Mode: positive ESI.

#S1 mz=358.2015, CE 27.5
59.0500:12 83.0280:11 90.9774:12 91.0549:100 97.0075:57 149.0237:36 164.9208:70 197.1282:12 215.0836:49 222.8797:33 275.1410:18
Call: Ion formula probably C21H28NO4+. The call may need more than this one scan. Much of the strong signal is not assigned to this ion. Retention 6.3 min.

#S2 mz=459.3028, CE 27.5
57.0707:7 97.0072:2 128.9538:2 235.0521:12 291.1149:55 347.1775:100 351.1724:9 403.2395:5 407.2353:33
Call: Ion formula probably C28H44O3P+. Retention 6.3 min.

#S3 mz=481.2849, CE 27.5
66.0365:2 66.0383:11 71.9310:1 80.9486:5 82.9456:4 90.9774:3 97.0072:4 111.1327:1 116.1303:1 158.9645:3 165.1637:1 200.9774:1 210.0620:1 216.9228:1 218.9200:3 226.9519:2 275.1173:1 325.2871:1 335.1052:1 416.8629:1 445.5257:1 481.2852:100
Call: Ion formula probably C28H43NaO3P+. This ion alone may not settle the call. Retention 6.3 min.

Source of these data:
Organism: Homo sapiens
Mass spectrometer: Thermo Q Exactive Orbitrap
Study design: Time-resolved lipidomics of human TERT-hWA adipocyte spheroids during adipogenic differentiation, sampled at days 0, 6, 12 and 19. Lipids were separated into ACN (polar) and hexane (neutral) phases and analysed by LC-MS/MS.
Sample metadata: method: hexane phase; reversed phase C18; positive mode; treatment: adipogenic differentiation cocktail; time: day 6; material: Adipocyte spheroids; extract: hexane phase; strain: TERT-hWA
Title: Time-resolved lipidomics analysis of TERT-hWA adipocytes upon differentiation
